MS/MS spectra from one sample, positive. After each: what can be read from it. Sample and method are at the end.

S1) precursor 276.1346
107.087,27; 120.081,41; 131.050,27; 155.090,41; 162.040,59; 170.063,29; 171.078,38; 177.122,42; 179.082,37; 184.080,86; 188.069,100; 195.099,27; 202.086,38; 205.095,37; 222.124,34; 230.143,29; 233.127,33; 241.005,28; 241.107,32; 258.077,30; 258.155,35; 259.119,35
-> Precursor loses HNCO to 233.127. Small ions: 120.081 C8H10N+, 107.087 C8H11+. Possible markers: 120.081 (phenylalanine immonium). Retention time: 2.1 min.

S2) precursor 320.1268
120.082,32 <C8H10N+>; 130.052,35; 141.070,30 <C11H9+>; 157.077,24 <C10H9N2+>; 159.091,59 <C10H11N2+>; 167.147,28; 169.075,34 <C11H9N2+>; 177.090,27 <C11H13O2+>; 182.080,31 <C9H12NO3+>; 184.116,27; 188.072,55 <C11H10NO2+>; 205.096,36 <C11H13N2O2+>; 209.138,24; 227.984,27; 231.092,34; 265.180,31; 274.111,24; 274.157,32; 282.134,26; 290.079,31 <C13H12N3O5+ loss of C2H6>; 303.153,26; 320.124,100 <C15H18N3O5+ precursor>
-> Ion formula probably C15H18N3O5+. This scan alone may not settle the call. Retention time: 2.2 min.
Candidates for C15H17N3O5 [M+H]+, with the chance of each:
24% aspartyltryptophan, NC(CC(=O)O)C(=O)NC(Cc1c[nH]c2ccccc12)C(=O)O
4% O=C(CCC(=O)NC(Cc1c[nH]c2ccccc12)C(=O)O)NO
4% NC(CC(=O)NC(Cc1c[nH]c2ccccc12)C(=O)O)C(=O)O
3% Tryptophyl-Aspartate, NC(Cc1c[nH]c2ccccc12)C(=O)NC(CC(=O)O)C(=O)O
65% none of these

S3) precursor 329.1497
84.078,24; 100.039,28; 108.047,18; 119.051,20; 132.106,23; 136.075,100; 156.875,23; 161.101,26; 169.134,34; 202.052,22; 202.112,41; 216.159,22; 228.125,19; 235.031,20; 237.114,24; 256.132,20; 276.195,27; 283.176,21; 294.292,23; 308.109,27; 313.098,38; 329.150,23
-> Ion formula probably C18H21N2O4+. Retention time: 2.4 min.

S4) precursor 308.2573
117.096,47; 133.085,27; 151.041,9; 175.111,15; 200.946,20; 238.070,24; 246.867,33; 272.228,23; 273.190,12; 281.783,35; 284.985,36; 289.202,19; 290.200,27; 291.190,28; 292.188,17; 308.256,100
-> Ion formula probably C17H35NNaO2+. Another ion of the same compound would help confirm this. Some main peaks are unassigned, so the spectrum may be mixed. Retention time: 6.5 min.

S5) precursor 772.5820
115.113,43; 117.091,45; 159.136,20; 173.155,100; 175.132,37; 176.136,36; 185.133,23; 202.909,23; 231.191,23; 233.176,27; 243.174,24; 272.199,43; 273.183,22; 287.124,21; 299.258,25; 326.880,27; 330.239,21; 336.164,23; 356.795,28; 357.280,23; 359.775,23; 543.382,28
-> Small ions: 173.155 C10H21O2+, 115.113 C7H15O+. Retention time: 9.0 min.

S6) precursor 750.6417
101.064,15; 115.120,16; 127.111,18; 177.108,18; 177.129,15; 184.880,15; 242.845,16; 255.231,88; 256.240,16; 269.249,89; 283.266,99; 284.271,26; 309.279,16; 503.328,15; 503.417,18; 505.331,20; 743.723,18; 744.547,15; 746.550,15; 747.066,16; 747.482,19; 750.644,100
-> Unassigned. Retention time: 9.1 min.

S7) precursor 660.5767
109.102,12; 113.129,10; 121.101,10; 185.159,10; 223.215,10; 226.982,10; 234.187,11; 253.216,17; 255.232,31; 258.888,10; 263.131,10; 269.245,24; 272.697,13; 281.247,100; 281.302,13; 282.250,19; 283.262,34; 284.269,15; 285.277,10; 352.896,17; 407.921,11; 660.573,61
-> Small ions: 109.102 C8H13+. Retention time: 9.9 min.

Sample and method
Source: Homo sapiens
MS platform: maXis
Study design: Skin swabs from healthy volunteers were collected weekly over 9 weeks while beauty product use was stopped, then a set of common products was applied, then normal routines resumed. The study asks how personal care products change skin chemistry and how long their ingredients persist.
Treatment: personal products resumed
Clinical group: healthy
Material: skin swab, Foot
Time: week 9
Method: C18 positive ESI, maXis Q-TOF
Project: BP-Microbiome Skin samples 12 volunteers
